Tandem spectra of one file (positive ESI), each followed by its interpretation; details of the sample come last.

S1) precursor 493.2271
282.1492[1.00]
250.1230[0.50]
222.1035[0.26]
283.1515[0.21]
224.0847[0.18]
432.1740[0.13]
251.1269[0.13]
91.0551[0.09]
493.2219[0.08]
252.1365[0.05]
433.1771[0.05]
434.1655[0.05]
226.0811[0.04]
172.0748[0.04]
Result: Best ion formula, uncertain: C29H34ClN2O3+. Estimated probability 0.70. Observed at 282 s.
Annotated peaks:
  91.0551 C7H7+
  224.0847 C12H15ClNO+
  250.1230 C17H16NO+
  252.1365 C11H23ClNO3+
  282.1492 C18H20NO2+
  432.1740 C27H27ClNO2+ loss of C2H7NO
  493.2219 C29H34ClN2O3+ precursor

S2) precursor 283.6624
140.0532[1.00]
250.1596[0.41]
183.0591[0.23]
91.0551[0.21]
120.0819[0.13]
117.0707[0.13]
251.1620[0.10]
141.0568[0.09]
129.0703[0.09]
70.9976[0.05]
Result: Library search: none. No formula scored well. Observed at 284 s.

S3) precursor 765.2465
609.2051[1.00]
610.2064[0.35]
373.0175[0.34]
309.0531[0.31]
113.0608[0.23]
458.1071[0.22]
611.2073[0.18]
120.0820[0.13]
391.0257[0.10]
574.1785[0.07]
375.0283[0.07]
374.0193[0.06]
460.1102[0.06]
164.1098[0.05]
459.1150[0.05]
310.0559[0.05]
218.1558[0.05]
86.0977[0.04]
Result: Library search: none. No formula scored well. Fragments with one fitting formula: 120.0820 C8H10N+, 113.0608 C6H9O2+. Observed at 286 s.

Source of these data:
Sample origin: Homo sapiens
Instrument: maXis
Preparation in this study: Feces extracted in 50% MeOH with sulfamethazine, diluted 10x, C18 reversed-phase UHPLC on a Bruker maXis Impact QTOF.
Treatment: with buffer
Material: feces
Clinical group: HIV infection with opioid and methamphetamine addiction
Extract: 50% methanol
Method: C18 RP-UHPLC, Bruker maXis Impact
Data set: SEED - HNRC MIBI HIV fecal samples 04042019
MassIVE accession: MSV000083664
